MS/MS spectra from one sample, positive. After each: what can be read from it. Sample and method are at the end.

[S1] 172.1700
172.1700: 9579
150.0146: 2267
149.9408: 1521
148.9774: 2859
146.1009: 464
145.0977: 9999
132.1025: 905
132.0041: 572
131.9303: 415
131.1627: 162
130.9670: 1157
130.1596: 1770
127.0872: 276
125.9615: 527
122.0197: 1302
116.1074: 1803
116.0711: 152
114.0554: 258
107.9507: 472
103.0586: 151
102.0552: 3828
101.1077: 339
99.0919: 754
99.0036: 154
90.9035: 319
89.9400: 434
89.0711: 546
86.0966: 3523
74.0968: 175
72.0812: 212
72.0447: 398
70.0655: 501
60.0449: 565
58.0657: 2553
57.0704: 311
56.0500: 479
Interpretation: C10H22NO+; most likely C10H21NO as [M+H]+. No structure assigned. Some main peaks are unassigned, so the spectrum may be mixed. RT = 4.1 min

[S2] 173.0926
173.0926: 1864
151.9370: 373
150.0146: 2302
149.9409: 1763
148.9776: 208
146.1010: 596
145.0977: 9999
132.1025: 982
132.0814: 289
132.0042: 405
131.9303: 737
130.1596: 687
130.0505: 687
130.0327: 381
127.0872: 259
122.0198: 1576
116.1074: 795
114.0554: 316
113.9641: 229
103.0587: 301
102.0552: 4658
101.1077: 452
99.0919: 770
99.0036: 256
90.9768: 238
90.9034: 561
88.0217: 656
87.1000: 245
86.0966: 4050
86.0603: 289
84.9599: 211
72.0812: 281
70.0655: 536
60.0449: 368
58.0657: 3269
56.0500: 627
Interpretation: C7H13N2O3+; most likely C7H12N2O3 as [M+H]+. No structure assigned. RT = 4.1 min.
Chance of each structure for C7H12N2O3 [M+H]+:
9% 2-(4-methyl-2-oxopiperazin-1-yl)acetic acid, CN1CCN(CC(=O)O)C(=O)C1
4% 1,4-dimethyl-5-oxopiperazine-2-carboxylic acid, CN1CC(C(=O)O)N(C)CC1=O
87% none of these
Assigned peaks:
56.0500 C3H6N+
58.0657 C3H8N+
70.0655 C4H8N+
86.0966 C5H12N+ loss of C2HNO3
99.0919 C5H11N2+ loss of C2H2O3
101.1077 C5H13N2+ loss of C2O3
102.0552 C4H8NO2+ loss of C3H5NO
130.0505 C5H8NO3+ loss of C2H5N
145.0977 C6H13N2O2+ loss of CO
173.0926 precursor

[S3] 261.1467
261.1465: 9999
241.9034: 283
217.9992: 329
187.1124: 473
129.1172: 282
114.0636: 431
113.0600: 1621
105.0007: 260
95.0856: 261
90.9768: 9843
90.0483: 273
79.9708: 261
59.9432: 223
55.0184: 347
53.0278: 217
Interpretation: Ion formula C14H22NaO3+; adduct and structure open. This ion alone may not settle the call. RT = 4.1 min

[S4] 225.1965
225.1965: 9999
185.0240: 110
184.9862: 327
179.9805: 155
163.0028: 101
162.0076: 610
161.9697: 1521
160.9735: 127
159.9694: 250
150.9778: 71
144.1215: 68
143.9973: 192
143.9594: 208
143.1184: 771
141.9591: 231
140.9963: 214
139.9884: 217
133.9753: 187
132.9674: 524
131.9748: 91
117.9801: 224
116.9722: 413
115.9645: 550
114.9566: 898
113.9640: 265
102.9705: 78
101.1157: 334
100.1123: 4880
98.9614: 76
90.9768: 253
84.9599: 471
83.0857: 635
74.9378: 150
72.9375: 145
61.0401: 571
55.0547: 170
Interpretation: [M+H]+ of C13H24N2O, probably Dicyclohexylurea, O=C(NC1CCCCC1)NC1CCCCC1. RT = 4.1 min.
Chance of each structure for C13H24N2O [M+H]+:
84% Dicyclohexylurea, O=C(NC1CCCCC1)NC1CCCCC1
16% none of these
Assigned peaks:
83.0857 C6H11+
100.1123 C6H14N+
143.1184 C7H15N2O+ loss of C6H10
225.1965 precursor

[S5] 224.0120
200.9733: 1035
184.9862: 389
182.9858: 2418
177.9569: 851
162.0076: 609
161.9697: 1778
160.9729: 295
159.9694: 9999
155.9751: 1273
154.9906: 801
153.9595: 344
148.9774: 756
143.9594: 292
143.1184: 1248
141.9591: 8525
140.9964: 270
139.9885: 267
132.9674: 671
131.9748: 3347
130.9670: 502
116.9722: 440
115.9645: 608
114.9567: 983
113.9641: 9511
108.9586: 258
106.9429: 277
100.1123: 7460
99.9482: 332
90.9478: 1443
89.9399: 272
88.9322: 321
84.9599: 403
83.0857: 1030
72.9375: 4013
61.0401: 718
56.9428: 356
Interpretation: Reads as inorganic or metal-containing ion. RT = 4.2 min

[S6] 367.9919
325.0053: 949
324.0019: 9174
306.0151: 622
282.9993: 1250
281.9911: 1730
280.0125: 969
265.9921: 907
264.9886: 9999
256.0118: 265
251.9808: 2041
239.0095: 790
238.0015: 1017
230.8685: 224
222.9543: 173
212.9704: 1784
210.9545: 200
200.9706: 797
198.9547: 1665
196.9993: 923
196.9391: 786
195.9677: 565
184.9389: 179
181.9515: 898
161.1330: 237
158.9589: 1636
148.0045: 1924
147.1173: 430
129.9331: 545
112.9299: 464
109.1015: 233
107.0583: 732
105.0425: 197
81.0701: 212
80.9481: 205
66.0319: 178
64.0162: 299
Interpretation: Reads as iron adduct ion (FeC9H14NO11+). RT = 4.2 min

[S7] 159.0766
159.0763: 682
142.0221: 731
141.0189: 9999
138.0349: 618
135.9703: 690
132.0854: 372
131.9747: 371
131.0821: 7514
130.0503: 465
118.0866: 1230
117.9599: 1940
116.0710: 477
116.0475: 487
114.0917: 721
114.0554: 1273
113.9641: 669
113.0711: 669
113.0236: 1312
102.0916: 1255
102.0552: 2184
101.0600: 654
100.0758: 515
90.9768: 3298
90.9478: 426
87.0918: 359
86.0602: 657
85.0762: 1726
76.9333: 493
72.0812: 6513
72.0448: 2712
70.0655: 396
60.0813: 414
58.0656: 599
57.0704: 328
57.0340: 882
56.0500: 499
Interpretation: Best ion formula, uncertain: C6H11N2O3+. RT = 4.2 min.
Chance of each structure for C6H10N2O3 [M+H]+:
7% 5-methyl-6-oxopiperazine-2-carboxylic acid, CC1NCC(C(=O)O)NC1=O
6% CC(=N)C(=O)NC(C)C(=O)O (in silico)
3% CC1NC(C(=O)O)CNC1=O (in silico)
84% none of these
Assigned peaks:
56.0500 C3H6N+
57.0340 C3H5O+
58.0656 C3H8N+
60.0813 C3H10N+ loss of C3HNO3
72.0448 C3H6NO+ loss of C3H5NO2
72.0812 C4H10N+ loss of C2HNO3
85.0762 C4H9N2+ loss of C2H2O3
86.0602 C4H8NO+ loss of C2H3NO2
100.0758 C5H10NO+ loss of CHNO2
101.0600 C5H9O2+ loss of CH2N2O
102.0552 C4H8NO2+ loss of C2H3NO
113.0236 C5H5O3+ loss of CH6N2
113.0711 C5H9N2O+ loss of CH2O2
114.0554 C5H8NO2+ loss of CH3NO
116.0710 C5H10NO2+ loss of HNCO
130.0503 C5H8NO3+ loss of CH3N
131.0821 C5H11N2O2+ loss of CO
159.0763 precursor

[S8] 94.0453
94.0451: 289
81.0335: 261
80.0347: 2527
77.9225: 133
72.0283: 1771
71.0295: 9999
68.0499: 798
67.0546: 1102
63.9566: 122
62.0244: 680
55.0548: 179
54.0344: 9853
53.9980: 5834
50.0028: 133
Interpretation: Not annotated. RT = 4.2 min

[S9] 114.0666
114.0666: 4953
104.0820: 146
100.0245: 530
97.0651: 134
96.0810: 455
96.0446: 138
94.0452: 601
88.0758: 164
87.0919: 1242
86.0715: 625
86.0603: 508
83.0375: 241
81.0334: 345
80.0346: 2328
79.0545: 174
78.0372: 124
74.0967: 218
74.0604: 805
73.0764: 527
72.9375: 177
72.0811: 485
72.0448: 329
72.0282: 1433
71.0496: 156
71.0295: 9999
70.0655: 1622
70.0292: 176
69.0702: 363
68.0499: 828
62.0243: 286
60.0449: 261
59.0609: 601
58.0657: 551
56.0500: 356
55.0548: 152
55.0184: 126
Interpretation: Best ion formula, uncertain: C4H8N3O+. The call may need more than this one scan. Some main peaks are unassigned, so the spectrum may be mixed. RT = 4.2 min

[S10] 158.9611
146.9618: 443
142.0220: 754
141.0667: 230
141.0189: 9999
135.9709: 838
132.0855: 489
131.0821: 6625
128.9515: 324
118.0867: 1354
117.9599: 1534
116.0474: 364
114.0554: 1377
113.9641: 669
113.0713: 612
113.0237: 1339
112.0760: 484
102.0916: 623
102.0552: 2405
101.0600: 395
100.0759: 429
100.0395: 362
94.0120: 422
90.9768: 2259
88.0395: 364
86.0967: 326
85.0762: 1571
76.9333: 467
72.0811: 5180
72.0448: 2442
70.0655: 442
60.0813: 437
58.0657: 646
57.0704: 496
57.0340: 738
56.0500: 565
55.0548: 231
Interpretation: Not annotated. RT = 4.2 min

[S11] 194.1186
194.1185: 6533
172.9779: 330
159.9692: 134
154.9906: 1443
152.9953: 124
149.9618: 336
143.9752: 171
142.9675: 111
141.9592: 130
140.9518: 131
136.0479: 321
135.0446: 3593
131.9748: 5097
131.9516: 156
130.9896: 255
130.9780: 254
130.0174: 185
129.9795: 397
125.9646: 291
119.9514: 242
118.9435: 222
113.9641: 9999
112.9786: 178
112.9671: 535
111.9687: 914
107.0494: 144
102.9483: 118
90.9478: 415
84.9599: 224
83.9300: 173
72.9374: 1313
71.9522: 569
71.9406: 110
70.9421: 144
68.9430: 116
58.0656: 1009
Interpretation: Best ion formula, uncertain: C11H16NO2+. The call may need more than this one scan. Some main peaks are unassigned, so the spectrum may be mixed. RT = 4.2 min

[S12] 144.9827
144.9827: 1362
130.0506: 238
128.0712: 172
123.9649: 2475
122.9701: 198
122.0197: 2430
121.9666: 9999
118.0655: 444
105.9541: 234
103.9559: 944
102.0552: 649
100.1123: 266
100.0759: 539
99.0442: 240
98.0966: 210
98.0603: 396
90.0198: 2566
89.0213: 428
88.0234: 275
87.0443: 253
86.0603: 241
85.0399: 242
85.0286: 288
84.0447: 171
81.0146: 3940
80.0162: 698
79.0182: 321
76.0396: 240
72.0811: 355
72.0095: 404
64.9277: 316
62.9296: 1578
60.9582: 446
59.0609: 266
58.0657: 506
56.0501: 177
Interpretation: Not annotated. RT = 4.3 min

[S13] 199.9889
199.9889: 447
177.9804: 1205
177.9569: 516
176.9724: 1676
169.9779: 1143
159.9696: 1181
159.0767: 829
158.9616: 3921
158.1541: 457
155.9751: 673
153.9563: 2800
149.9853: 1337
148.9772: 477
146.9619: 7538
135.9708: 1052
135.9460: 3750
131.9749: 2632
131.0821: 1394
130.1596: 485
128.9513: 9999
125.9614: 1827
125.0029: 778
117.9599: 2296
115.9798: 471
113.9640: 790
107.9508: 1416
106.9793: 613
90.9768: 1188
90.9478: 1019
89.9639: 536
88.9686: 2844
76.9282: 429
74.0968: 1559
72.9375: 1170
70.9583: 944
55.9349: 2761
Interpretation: Reads as inorganic or metal-containing ion. RT = 4.3 min

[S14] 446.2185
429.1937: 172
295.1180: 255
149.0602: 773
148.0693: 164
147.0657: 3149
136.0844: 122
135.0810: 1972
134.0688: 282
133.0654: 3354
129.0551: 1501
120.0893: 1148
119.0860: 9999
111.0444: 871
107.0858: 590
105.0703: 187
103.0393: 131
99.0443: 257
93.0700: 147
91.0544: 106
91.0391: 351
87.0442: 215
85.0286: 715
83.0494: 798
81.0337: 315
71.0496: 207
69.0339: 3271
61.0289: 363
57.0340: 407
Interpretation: Best ion formula, uncertain: C24H32NO7+. This ion alone may not settle the call. RT = 4.3 min.
Assigned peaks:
57.0340 C3H5O+
69.0339 C4H5O+
83.0494 C5H7O+
85.0286 C4H5O2+
107.0858 C8H11+
111.0444 C6H7O2+
119.0860 C9H11+
129.0551 C6H9O3+
133.0654 C9H9O+
135.0810 C9H11O+
147.0657 C6H11O4+
149.0602 C9H9O2+

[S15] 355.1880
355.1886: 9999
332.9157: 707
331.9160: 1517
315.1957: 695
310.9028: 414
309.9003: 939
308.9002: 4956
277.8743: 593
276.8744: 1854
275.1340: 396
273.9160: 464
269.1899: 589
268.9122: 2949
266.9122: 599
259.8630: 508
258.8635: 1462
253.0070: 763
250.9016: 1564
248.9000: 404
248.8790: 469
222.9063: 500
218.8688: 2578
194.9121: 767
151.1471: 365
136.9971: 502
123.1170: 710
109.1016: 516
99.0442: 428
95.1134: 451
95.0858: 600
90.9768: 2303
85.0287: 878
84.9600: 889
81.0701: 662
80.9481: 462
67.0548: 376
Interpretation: Best ion formula, uncertain: C20H28NaO4+. A better scan would help confirm this. Some main peaks are unassigned, so the spectrum may be mixed. RT = 4.3 min

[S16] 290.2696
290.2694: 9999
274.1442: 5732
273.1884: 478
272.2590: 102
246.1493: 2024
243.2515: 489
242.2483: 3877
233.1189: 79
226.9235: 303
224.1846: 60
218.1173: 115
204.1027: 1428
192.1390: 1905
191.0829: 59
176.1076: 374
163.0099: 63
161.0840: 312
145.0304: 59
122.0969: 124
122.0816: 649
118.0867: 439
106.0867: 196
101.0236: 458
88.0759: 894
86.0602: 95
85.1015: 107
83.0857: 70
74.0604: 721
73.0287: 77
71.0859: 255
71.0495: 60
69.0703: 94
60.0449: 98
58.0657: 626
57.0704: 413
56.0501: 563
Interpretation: Best ion formula, uncertain: C16H36NO3+. RT = 4.3 min

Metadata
Species: Mus musculus
MS platform: Q Exactive
Preparation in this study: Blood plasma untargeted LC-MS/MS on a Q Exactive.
Run details: material: blood plasma; time: 10 weeks
Dataset: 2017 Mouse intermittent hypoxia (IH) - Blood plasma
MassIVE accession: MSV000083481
